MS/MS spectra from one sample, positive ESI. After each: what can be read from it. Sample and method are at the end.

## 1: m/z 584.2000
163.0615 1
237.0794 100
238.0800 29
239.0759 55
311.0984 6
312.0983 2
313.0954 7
Ion formula probably C26H34NO14+. This scan alone may not settle the call. Estimated probability 0.70. tR 14.4 min.
Annotated peaks: 237.0794 = C15H11NO2+•; 239.0759 = C8H15O8+; 311.0984 = C11H19O10+

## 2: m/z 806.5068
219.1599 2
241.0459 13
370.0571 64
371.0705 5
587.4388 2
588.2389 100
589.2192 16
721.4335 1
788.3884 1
Ion formula probably C48H69N3NaO6+. This scan alone may not settle the call. Much of the strong signal is not assigned to this ion. tR 14.2 min.

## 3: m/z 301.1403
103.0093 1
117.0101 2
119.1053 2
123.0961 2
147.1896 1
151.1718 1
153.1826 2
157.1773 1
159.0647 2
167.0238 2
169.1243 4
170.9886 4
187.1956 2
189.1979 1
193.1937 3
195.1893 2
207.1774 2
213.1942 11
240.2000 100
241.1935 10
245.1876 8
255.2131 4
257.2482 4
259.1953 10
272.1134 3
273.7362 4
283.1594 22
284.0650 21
Composition C16H22NaO4+; not identified further. This ion alone may not settle the call. tR 14.8 min.

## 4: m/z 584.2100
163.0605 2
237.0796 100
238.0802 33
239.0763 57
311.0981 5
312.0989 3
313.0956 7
Tentative formulas, best first: C28H35NNaO11+ (100% of fragment height). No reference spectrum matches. tR 14.2 min.

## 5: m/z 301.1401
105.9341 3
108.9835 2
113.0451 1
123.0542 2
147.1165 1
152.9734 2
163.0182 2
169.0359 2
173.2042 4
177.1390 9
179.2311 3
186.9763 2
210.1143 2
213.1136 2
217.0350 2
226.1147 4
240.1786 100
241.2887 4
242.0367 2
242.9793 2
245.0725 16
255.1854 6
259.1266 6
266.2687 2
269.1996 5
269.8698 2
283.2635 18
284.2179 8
Ion formula probably C16H22NaO4+. This scan alone may not settle the call. tR 14.3 min.

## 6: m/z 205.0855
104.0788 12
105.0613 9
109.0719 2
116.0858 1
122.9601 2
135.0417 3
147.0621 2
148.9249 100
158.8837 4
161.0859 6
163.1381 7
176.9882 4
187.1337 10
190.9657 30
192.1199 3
Ion formula probably C12H13O3+. This scan alone may not settle the call. Much of the strong signal is not assigned to this ion. tR 14.4 min.

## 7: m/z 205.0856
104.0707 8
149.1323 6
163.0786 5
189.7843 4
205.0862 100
Ion formula probably C12H13O3+. This scan alone may not settle the call. tR 14.8 min.

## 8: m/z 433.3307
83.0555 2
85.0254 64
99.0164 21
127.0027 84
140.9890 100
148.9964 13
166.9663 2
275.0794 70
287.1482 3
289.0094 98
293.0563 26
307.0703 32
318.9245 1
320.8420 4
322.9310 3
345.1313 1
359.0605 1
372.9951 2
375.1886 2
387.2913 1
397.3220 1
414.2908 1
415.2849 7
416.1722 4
Ion formula probably C27H45O4+. This scan alone may not settle the call. Much of the strong signal is not assigned to this ion. tR 14.3 min.

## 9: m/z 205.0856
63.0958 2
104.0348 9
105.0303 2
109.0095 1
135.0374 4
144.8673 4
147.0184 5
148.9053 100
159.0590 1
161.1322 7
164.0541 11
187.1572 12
Ion formula probably C12H13O3+. This scan alone may not settle the call. Much of the strong signal is not assigned to this ion. tR 14.8 min.

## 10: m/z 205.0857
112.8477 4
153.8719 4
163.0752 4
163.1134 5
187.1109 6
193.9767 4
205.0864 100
Ion formula probably C12H13O3+. This scan alone may not settle the call. tR 14.6 min.

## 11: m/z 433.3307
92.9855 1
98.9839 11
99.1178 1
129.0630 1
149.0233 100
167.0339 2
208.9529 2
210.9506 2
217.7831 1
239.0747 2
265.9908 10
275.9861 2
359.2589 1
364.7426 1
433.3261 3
Likely formula C27H44O4 ([M+H]+, ion C27H45O4+). Likely class: Benzene and substituted derivatives. Estimated probability 0.77. tR 14.3 min.
Annotated peaks: 149.0233 = C8H5O3+; 433.3261 = C27H45O4+ (precursor)
Structure candidates for C27H44O4 [M+H]+, most likely first: 0.10 2-O-decyl 1-O-nonyl benzene-1,2-dicarboxylate, CCCCCCCCCCOC(=O)c1ccccc1C(=O)OCCCCCCCCC; 0.90 other

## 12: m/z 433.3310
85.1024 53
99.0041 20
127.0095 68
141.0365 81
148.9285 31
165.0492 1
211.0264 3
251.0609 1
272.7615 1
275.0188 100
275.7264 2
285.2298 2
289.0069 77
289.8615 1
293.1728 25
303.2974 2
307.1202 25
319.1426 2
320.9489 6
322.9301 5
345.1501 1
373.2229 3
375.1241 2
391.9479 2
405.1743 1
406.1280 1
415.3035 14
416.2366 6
Ion formula probably C27H45O4+. This scan alone may not settle the call. Much of the strong signal is not assigned to this ion. tR 14.6 min.

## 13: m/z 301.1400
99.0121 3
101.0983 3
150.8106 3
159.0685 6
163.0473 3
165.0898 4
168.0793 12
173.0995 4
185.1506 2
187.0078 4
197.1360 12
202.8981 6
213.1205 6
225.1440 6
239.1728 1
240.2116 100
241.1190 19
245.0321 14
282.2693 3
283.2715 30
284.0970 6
Ion formula probably C16H22NaO4+. This scan alone may not settle the call. tR 14.1 min.

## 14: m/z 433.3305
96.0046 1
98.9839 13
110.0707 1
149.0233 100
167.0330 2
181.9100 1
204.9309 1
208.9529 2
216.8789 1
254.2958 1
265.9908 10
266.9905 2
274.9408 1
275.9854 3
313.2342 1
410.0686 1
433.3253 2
Likely formula C27H44O4 ([M+H]+, ion C27H45O4+). Estimated probability 0.77. tR 14.5 min.
Annotated peaks: 149.0233 = C8H5O3+
Structure candidates for C27H44O4 [M+H]+, most likely first: 0.10 2-O-decyl 1-O-nonyl benzene-1,2-dicarboxylate, CCCCCCCCCCOC(=O)c1ccccc1C(=O)OCCCCCCCCC; 0.90 other

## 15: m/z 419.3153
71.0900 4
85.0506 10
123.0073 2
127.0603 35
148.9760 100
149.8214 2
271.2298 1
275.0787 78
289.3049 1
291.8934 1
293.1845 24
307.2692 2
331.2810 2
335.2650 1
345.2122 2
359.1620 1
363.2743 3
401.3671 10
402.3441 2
Composition C26H43O4+; not identified further. This scan alone may not settle the call. Much of the strong signal is not assigned to this ion. tR 14.7 min.

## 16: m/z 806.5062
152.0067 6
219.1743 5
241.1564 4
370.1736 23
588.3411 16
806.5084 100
[M+Na]+ of C48H69N3O6; a weak lead is CC(C)Cc1cc(Cn2c(=O)n(Cc3cc(CC(C)C)c(O)c(C(C)(C)C)c3)c(=O)n(Cc3cc(CC(C)C)c(O)c(C(C)(C)C)c3)c2=O)cc(C(C)(C)C)c1O or something close to it. Likely class: Benzene and substituted derivatives. Estimated probability 0.51. tR 14.1 min.
Annotated peaks: 152.0067 = C3H3N3NaO3+; 219.1743 = C15H23O+; 241.1564 = C15H22NaO+; 370.1736 = C18H25N3NaO4+; 806.5084 = C48H69N3NaO6+ (precursor)
Structure candidates for C48H69N3O6 [M+Na]+, most likely first: 0.30 Irganox 3114, CC(C)(C)c1cc(Cn2c(=O)n(Cc3cc(C(C)(C)C)c(O)c(C(C)(C)C)c3)c(=O)n(Cc3cc(C(C)(C)C)c(O)c(C(C)(C)C)c3)c2=O)cc(C(C)(C)C)c1O; 0.03 CC(C)Cc1cc(Cn2c(=O)n(Cc3cc(CC(C)C)c(O)c(C(C)(C)C)c3)c(=O)n(Cc3cc(CC(C)C)c(O)c(C(C)(C)C)c3)c2=O)cc(C(C)(C)C)c1O; 0.67 other

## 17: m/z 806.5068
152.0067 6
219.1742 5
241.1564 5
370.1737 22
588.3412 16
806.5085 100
[M+Na]+ of C48H69N3O6; a weak lead is CC(C)Cc1cc(Cn2c(=O)n(Cc3cc(CC(C)C)c(O)c(C(C)(C)C)c3)c(=O)n(Cc3cc(CC(C)C)c(O)c(C(C)(C)C)c3)c2=O)cc(C(C)(C)C)c1O or something close to it. Likely class: Benzene and substituted derivatives. Estimated probability 0.51. tR 14.2 min.
Annotated peaks: 152.0067 = C3H3N3NaO3+; 219.1742 = C15H23O+; 241.1564 = C15H22NaO+; 370.1737 = C18H25N3NaO4+; 806.5085 = C48H69N3NaO6+ (precursor)
Structure candidates for C48H69N3O6 [M+Na]+, most likely first: 0.30 Irganox 3114, CC(C)(C)c1cc(Cn2c(=O)n(Cc3cc(C(C)(C)C)c(O)c(C(C)(C)C)c3)c(=O)n(Cc3cc(C(C)(C)C)c(O)c(C(C)(C)C)c3)c2=O)cc(C(C)(C)C)c1O; 0.03 CC(C)Cc1cc(Cn2c(=O)n(Cc3cc(CC(C)C)c(O)c(C(C)(C)C)c3)c(=O)n(Cc3cc(CC(C)C)c(O)c(C(C)(C)C)c3)c2=O)cc(C(C)(C)C)c1O; 0.67 other

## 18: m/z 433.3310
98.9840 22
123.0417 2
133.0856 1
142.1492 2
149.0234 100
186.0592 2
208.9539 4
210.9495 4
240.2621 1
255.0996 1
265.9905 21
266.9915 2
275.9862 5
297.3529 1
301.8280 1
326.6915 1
Likely formula C27H44O4 ([M+H]+, ion C27H45O4+). Estimated probability 0.77. tR 14.6 min.
Annotated peaks: 149.0234 = C8H5O3+
Structure candidates for C27H44O4 [M+H]+, most likely first: 0.10 2-O-decyl 1-O-nonyl benzene-1,2-dicarboxylate, CCCCCCCCCCOC(=O)c1ccccc1C(=O)OCCCCCCCCC; 0.90 other

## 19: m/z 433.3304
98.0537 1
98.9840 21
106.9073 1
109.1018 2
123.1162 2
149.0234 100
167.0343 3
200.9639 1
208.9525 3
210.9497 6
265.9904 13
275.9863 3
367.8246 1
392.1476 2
Likely formula C27H44O4 ([M+H]+, ion C27H45O4+). Likely class: Benzene and substituted derivatives. Estimated probability 0.77. tR 14.0 min.
Annotated peaks: 149.0234 = C8H5O3+
Structure candidates for C27H44O4 [M+H]+, most likely first: 0.10 2-O-decyl 1-O-nonyl benzene-1,2-dicarboxylate, CCCCCCCCCCOC(=O)c1ccccc1C(=O)OCCCCCCCCC; 0.90 other

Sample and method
Organism: Homo sapiens
MS platform: LTQ Velos ETD
Study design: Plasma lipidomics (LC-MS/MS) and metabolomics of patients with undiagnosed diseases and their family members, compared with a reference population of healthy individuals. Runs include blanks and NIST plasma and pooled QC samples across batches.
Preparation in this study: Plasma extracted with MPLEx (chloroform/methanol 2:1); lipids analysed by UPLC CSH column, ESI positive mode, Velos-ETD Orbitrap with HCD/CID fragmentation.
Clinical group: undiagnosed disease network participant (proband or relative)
Method: LC-MS/MS lipidomics, positive mode
Material: blood plasma
Dataset: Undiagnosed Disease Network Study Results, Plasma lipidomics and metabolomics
